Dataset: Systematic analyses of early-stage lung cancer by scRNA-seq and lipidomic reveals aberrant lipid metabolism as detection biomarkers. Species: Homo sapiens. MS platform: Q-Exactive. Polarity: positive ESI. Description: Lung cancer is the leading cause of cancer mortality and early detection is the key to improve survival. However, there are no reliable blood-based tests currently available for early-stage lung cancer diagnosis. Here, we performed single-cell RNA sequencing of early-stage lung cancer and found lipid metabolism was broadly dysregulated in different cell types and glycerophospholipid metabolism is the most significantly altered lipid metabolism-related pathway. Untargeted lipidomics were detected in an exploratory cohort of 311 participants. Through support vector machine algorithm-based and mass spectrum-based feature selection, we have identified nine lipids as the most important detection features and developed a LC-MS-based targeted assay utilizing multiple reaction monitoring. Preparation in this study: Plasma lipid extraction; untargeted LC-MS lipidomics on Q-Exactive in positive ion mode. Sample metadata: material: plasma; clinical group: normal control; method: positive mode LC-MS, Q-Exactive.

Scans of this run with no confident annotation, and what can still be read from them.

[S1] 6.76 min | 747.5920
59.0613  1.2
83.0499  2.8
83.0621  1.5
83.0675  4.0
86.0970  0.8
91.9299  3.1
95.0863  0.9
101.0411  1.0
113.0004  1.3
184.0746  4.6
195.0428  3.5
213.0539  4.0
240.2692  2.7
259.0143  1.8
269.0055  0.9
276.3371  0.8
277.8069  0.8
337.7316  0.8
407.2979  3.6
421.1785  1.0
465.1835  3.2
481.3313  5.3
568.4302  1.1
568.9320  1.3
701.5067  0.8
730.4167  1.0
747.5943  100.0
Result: Small ions: 95.0863 C7H11+, 86.0970 C5H12N+, 83.0621 C4H7N2+, 59.0613 C2H7N2+.

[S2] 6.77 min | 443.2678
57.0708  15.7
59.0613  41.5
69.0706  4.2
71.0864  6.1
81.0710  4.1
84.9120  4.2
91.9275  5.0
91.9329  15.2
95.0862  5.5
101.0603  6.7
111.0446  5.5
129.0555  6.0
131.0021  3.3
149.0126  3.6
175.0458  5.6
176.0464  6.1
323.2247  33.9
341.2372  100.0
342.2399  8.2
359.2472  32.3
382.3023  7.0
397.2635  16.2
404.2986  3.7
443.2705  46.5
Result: Losses from the precursor: CH2O2 to 397.2635. Small ions: 95.0862 C7H11+, 71.0864 C5H11+, 59.0613 C2H7N2+, 57.0708 C4H9+.

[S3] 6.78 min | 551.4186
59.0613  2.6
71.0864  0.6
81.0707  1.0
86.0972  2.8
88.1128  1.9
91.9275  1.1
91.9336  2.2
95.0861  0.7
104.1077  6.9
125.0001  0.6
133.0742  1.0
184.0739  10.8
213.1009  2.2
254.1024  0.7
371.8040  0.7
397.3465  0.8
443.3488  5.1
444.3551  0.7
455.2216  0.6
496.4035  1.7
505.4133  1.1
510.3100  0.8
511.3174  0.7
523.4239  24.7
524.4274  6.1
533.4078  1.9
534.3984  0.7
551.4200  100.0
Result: Tentative composition C28H60N2O6P+. Estimated probability 0.75.
Assigned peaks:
m/z 551.4200 precursor
m/z 533.4078 C28H58N2O5P+ loss of H2O
m/z 523.4239 C27H60N2O5P+ loss of CO
m/z 505.4133 C27H58N2O4P+ loss of CH2O2
m/z 213.1009 C6H18N2O4P+
m/z 104.1077 C5H14NO+
m/z 88.1128 C5H14N+
m/z 86.0972 C5H12N+
m/z 81.0707 C6H9+
m/z 59.0613 C2H7N2+
Structure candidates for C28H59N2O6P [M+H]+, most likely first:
CCCCCCCCCCCCCCCCCC(=O)NCC(COP(=O)([O-])OCC[N+](C)(C)C)OCC, p=0.16
none of these, p=0.84

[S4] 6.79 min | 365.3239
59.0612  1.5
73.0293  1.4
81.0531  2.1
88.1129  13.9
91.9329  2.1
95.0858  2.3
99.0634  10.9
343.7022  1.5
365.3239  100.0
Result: Small ions: 95.0858 C7H11+, 88.1129 C5H14N+, 73.0293 C3H5O2+, 59.0612 C2H7N2+.

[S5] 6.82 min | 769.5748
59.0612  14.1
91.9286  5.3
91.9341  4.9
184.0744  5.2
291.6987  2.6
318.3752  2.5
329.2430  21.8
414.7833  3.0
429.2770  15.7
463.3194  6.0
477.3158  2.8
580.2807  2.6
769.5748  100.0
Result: Tentative composition C44H82O8P+. This ion alone may not settle the call. Estimated probability 0.65.
Assigned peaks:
m/z 769.5748 precursor
m/z 463.3194 C24H48O6P+
m/z 429.2770 C23H42O5P+

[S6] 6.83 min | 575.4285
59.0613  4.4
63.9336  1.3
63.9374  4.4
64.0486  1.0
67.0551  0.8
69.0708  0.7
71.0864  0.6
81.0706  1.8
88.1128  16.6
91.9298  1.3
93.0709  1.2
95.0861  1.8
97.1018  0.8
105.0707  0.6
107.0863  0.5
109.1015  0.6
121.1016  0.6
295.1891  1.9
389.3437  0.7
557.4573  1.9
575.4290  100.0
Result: Small ions: 95.0861 C7H11+, 93.0709 C7H9+, 88.1128 C5H14N+, 81.0706 C6H9+, 59.0613 C2H7N2+.

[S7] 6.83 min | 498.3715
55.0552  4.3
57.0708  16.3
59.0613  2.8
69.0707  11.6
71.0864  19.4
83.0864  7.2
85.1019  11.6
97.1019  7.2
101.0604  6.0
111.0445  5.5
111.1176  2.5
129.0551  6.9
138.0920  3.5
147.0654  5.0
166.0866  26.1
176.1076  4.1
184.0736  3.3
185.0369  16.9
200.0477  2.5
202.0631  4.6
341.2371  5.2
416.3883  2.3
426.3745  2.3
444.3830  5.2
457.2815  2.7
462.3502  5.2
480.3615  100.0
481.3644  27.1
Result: Losses from the precursor: H2O to 480.3615. Small ions: 97.1019 C7H13+, 85.1019 C6H13+, 83.0864 C6H11+, 71.0864 C5H11+, 69.0707 C5H9+, 57.0708 C4H9+. Formula candidates: C30H48N3O3+ (score 0.20, explains 89%).

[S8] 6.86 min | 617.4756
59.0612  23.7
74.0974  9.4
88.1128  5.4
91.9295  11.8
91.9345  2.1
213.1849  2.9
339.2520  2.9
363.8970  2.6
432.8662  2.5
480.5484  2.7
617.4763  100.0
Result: Tentative composition C36H66NaO6+. This scan alone may not settle the call.

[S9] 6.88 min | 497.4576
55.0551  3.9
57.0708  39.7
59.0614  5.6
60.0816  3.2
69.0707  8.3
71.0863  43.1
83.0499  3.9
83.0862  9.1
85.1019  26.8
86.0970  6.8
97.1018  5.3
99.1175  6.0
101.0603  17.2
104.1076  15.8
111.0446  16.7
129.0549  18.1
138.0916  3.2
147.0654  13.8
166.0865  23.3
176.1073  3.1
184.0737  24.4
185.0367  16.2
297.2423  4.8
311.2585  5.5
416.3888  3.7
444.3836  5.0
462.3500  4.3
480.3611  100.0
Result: The ion is C31H61O4+.

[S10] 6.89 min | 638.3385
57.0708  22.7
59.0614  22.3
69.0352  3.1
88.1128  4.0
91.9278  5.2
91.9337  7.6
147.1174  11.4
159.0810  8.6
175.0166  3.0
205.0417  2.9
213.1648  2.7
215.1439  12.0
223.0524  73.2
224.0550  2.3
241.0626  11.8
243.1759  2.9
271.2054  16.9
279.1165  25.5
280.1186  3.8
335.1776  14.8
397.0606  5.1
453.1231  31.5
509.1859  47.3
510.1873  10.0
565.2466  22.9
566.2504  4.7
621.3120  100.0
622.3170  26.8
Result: Tentative composition C33H54NO7P2+. Estimated probability 0.67.
Assigned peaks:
m/z 621.3120 C33H51O7P2+ loss of NH3
m/z 565.2466 C29H43O7P2+ loss of C4H11N
m/z 509.1859 C25H35O7P2+
m/z 453.1231 C21H27O7P2+
m/z 397.0606 C17H19O7P2+
m/z 271.2054 C19H27O+
m/z 241.0626 C11H14O4P+
m/z 215.1439 C15H19O+
m/z 159.0810 C11H11O+
m/z 147.1174 C11H15+
m/z 57.0708 C4H9+
Structure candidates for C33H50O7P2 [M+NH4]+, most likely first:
CC(C)(C)c1ccc(OP2OCC3(CO2)COP(=O)(Oc2ccc(C(C)(C)C)cc2C(C)(C)C)OC3)c(C(C)(C)C)c1, p=0.45
none of these, p=0.55

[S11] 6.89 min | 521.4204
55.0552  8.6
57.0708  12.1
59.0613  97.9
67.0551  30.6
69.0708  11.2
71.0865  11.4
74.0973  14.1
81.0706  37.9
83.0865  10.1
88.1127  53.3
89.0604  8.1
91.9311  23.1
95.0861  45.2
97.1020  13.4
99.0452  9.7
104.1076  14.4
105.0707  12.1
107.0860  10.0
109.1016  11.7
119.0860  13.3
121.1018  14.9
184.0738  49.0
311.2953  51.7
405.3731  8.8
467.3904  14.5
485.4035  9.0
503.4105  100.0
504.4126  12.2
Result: Losses from the precursor: H2O to 503.4105, 3 H2O to 467.3904. Small ions: 121.1018 C9H13+, 119.0860 C9H11+, 109.1016 C8H13+, 107.0860 C8H11+, 105.0707 C8H9+, 104.1076 C5H14NO+, 97.1020 C7H13+, 95.0861 C7H11+, 89.0604 C4H9O2+, 88.1127 C5H14N+, 83.0865 C6H11+, 81.0706 C6H9+, 74.0973 C4H12N+, 71.0865 C5H11+, 69.0708 C5H9+, 67.0551 C5H7+, 59.0613 C2H7N2+, 57.0708 C4H9+, 55.0552 C4H7+. Formula candidates: C27H57N2O7+ (score 0.17, explains 95%).

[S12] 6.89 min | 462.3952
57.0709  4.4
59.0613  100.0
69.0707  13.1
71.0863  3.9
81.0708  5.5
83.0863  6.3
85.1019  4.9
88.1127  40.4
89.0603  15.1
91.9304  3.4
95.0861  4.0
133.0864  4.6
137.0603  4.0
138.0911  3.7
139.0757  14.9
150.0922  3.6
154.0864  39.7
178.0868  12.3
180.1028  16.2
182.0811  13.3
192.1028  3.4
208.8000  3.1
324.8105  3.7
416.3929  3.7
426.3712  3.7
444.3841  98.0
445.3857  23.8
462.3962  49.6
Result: Small ions: 89.0603 C4H9O2+, 88.1127 C5H14N+, 83.0863 C6H11+, 81.0708 C6H9+, 69.0707 C5H9+, 59.0613 C2H7N2+. Often a marker: 89.0603 (polyethylene glycol unit); isomers are possible.

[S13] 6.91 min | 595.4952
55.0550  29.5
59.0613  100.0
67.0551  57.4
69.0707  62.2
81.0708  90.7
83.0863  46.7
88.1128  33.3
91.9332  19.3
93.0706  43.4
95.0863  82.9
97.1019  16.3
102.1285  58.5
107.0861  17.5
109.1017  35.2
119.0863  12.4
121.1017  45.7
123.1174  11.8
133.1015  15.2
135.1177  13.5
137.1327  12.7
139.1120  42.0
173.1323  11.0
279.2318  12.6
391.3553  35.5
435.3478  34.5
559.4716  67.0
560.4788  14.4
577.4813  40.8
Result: Tentative composition C36H67O6+. Estimated probability 0.88.
Assigned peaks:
m/z 577.4813 C36H65O5+ loss of H2O
m/z 559.4716 C36H63O4+ loss of 2 H2O
m/z 435.3478 C27H47O4+
m/z 279.2318 C18H31O2+
m/z 173.1323 C13H17+
m/z 139.1120 C9H15O+
m/z 137.1327 C10H17+
m/z 135.1177 C10H15+
m/z 133.1015 C10H13+
m/z 123.1174 C9H15+
m/z 121.1017 C9H13+
m/z 119.0863 C9H11+
m/z 109.1017 C8H13+
m/z 107.0861 C8H11+
m/z 97.1019 C7H13+
m/z 95.0863 C7H11+
m/z 93.0706 C7H9+
m/z 83.0863 C6H11+
m/z 81.0708 C6H9+
m/z 69.0707 C5H9+
m/z 67.0551 C5H7+
m/z 55.0550 C4H7+

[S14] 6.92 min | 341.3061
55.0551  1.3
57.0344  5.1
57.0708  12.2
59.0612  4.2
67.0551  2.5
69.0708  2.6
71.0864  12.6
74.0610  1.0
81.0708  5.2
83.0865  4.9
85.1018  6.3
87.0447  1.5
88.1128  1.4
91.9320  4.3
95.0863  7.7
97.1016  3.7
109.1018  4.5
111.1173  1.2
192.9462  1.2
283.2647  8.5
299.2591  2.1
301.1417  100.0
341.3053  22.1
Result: The ion is C21H41O3+. Some main peaks are unassigned, so the spectrum may be mixed.

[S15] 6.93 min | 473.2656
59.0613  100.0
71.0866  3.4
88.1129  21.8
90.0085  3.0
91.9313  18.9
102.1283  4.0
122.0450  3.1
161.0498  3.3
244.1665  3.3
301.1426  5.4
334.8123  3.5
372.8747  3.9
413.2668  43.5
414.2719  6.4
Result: Small ions: 88.1129 C5H14N+, 59.0613 C2H7N2+.
